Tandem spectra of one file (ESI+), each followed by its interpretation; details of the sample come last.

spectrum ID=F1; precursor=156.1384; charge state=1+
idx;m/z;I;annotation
1;83.0493;100;C5H7O+ (loss of C4H11N)
2;84.0809;84;C5H10N+ (loss of C4H8O)
3;85.0843;6;
4;97.0648;9;C6H9O+ (loss of C3H9N)
5;110.0714;8;
6;114.0550;6;
7;115.9572;12;
8;115.9644;17;
9;120.0238;25;
10;133.9668;17;
11;134.0392;32;
12;151.9789;16;
13;156.1385;10;C9H18NO+ precursor
Interpretation: Ion C9H18NO+, likely [M+H]+ of C9H17NO; structure open. (p = 0.83). Observed at 0.7 min.

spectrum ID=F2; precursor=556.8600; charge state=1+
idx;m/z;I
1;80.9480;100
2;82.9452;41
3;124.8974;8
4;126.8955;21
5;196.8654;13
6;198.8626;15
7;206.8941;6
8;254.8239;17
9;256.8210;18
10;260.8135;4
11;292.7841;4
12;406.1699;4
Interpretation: Likely inorganic or metal-containing ion. (p = 0.80). Observed at 0.6 min.

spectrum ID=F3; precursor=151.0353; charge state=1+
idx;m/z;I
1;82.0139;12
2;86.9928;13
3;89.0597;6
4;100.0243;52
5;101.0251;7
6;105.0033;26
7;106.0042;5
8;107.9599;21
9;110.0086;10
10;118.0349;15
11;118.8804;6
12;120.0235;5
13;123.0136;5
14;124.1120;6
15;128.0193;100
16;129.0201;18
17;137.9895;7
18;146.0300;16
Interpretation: Probably not a sample metabolite as such: magnesium adduct ion, MgC5H7N2O2+. (p = 0.79). Observed at 0.8 min.

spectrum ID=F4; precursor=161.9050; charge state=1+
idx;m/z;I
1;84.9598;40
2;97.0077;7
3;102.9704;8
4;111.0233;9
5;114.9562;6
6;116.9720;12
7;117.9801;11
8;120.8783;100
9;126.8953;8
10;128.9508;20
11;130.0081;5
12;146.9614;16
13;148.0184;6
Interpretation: Likely inorganic or metal-containing ion. (p = 0.80). Observed at 0.8 min.

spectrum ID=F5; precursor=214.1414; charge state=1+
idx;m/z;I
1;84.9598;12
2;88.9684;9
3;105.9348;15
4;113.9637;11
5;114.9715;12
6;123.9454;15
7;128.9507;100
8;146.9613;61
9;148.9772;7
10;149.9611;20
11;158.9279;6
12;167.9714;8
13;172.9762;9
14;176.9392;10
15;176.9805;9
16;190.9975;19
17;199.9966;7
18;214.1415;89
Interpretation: Composition C9H21NNaO3+; not identified further. This ion alone may not settle the call. Much of the strong signal is not assigned to this ion. Observed at 0.9 min.

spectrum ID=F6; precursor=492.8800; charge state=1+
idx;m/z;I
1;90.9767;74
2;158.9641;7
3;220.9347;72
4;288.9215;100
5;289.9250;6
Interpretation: Likely inorganic or metal-containing ion. (p = 0.80). Observed at 0.6 min.

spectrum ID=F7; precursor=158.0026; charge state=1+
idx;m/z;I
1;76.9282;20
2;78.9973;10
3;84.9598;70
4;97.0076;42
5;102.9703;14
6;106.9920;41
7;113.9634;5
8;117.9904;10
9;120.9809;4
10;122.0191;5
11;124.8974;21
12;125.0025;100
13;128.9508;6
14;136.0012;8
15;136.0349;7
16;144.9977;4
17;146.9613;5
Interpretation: Probably not a sample metabolite as such: calcium adduct ion, CaC6H4N3+. (p = 0.67). Observed at 0.7 min.

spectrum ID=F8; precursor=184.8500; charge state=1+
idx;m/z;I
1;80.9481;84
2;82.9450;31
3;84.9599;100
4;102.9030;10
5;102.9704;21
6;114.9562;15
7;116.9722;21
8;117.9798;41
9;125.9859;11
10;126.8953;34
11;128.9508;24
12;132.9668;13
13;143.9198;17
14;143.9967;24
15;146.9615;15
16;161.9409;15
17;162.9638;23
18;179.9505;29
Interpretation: Likely inorganic or metal-containing ion. (p = 0.65). Observed at 0.7 min.

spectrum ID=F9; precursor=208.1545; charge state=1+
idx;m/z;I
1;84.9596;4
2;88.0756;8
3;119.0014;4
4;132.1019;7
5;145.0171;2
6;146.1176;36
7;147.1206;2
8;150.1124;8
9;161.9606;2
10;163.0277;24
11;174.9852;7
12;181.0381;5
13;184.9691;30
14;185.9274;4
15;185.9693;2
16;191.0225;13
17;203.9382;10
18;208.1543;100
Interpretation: Tentative composition C9H22NO4+. This spectrum alone may not be enough to confirm it. Observed at 0.9 min.

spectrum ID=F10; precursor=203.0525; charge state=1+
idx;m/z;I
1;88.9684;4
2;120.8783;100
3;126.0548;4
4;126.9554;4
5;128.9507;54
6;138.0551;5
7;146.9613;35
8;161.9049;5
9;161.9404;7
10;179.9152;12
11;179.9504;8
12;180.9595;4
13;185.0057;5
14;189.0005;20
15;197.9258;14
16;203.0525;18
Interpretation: Tentative composition C6H12NaO6+. This spectrum alone may not be enough to confirm it. Much of the strong signal is not assigned to this ion. Observed at 0.8 min.

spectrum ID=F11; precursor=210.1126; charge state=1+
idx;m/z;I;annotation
1;80.9480;7;
2;84.9598;4;
3;151.0388;14;C8H7O3+ (loss of C3H9N)
4;168.0771;4;
5;176.9814;7;
6;186.9651;16;
7;192.1018;60;C11H14NO2+ (loss of H2O)
8;193.1047;10;
9;204.9371;3;
10;210.1124;100;C11H16NO3+ precursor
Interpretation: Ion C11H16NO3+, likely [M+H]+ of C11H15NO3; structure open. (p = 0.85). Observed at 1.0 min.

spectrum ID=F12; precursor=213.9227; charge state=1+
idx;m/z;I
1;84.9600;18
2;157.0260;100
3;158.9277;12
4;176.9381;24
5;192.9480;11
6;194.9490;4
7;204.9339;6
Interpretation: Likely inorganic or metal-containing ion. (p = 0.80). Observed at 1.0 min.

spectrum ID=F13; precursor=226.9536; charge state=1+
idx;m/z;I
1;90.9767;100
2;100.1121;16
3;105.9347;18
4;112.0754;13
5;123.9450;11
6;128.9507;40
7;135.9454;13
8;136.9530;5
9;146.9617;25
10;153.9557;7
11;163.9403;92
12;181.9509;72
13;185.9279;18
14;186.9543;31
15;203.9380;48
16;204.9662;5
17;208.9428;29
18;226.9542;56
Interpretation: Likely inorganic or metal-containing ion. (p = 0.80). Observed at 1.0 min.

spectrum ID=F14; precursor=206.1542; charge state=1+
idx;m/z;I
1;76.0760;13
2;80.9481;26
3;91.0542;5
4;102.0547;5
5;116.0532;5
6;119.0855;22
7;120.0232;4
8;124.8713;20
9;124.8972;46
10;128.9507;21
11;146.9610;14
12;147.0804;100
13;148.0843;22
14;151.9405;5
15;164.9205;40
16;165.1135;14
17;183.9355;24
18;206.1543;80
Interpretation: Ion C13H20NO+, likely [M+H]+ of C13H19NO; structure open. Observed at 0.7 min.

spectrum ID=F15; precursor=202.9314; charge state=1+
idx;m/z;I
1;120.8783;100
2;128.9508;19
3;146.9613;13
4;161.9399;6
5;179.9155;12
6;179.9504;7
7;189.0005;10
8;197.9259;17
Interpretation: Likely inorganic or metal-containing ion. (p = 0.80). Observed at 0.7 min.

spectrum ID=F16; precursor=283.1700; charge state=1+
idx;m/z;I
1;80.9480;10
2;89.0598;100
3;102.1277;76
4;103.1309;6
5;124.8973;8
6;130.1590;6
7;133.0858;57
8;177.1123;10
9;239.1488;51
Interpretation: Fragments with one fitting formula: 130.1590 C8H20N+, 102.1277 C6H16N+, 89.0598 C4H9O2+. Often a marker: 89.0598 (polyethylene glycol unit); isomers are possible. Observed at 0.7 min.

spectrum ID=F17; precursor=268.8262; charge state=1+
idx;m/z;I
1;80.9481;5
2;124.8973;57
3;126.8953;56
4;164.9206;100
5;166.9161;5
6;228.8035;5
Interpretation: Likely inorganic or metal-containing ion. (p = 0.65). Observed at 0.7 min.

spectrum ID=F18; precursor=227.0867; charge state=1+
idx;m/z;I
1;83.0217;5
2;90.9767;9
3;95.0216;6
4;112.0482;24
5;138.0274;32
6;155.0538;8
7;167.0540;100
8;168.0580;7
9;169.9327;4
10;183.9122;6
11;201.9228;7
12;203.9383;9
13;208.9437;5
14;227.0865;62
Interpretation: Likely siloxane background ion. (p = 0.95). Observed at 0.9 min.

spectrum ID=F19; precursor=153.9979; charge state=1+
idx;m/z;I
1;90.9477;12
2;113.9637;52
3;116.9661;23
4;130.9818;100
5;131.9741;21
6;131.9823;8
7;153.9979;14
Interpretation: Likely inorganic or metal-containing ion. (p = 0.80). Observed at 1.0 min.

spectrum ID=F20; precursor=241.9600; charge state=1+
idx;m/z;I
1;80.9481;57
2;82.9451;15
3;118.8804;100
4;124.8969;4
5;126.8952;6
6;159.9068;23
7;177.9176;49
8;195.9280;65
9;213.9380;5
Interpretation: Likely inorganic or metal-containing ion. (p = 0.80). Observed at 0.7 min.

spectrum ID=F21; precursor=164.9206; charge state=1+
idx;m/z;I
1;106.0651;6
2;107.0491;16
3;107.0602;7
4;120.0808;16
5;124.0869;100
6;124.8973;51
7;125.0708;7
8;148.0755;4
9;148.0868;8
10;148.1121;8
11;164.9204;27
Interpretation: Unknown. Observed at 0.6 min.

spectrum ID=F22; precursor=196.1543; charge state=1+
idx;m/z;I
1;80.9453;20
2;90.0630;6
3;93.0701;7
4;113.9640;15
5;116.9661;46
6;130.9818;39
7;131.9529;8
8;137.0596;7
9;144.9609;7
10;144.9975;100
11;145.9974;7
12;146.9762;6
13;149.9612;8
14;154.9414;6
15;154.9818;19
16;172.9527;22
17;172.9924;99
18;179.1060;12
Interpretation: Tentative composition C8H22NO4+. This spectrum alone may not be enough to confirm it. Much of the strong signal is not assigned to this ion. Observed at 0.9 min.

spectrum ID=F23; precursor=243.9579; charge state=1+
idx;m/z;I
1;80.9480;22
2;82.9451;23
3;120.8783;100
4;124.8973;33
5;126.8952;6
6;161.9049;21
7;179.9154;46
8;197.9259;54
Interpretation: Likely inorganic or metal-containing ion. (p = 0.80). Observed at 0.7 min.

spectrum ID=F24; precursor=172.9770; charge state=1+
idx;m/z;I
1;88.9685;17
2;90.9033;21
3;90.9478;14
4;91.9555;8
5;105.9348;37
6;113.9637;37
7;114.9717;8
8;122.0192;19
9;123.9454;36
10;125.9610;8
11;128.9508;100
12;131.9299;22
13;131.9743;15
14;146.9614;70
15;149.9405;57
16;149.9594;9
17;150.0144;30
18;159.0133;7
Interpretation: Likely inorganic or metal-containing ion. (p = 0.80). Observed at 0.7 min.

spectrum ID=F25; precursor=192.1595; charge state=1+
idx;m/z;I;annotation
1;84.9598;14;
2;98.0965;28;C6H12N+ (loss of C3H10O3)
3;100.9910;10;
4;107.9597;7;
5;116.1071;12;C6H14NO+ (loss of C3H8O2)
6;119.0017;6;
7;128.9508;9;
8;129.9523;4;
9;136.1122;9;
10;146.9610;4;
11;146.9964;8;
12;156.1384;20;C9H18NO+ (loss of 2 H2O)
13;165.0070;24;
14;174.1489;77;C9H20NO2+ (loss of H2O)
15;174.9919;3;
16;175.1523;10;
17;183.0174;13;
18;192.1594;100;C9H22NO3+ precursor
Interpretation: Tentatively Triisopropanolamine, CC(O)CN(CC(C)O)CC(C)O or a related isomer (C9H21NO3, [M+H]+). (p = 0.59). Observed at 0.9 min.
Ranked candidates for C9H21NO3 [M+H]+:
- Triisopropanolamine, CC(O)CN(CC(C)O)CC(C)O, p=0.46
- 1-[2-hydroxypropan-2-yl(1-hydroxypropyl)amino]propan-1-ol, CCC(O)N(C(O)CC)C(C)(C)O, p=0.04
- none of these, p=0.50

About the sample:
MS platform: Q Exactive
Run details: method: positive mode; run type: blank
Title: Marine DOM Hawaii K-Bay Survey
Accession: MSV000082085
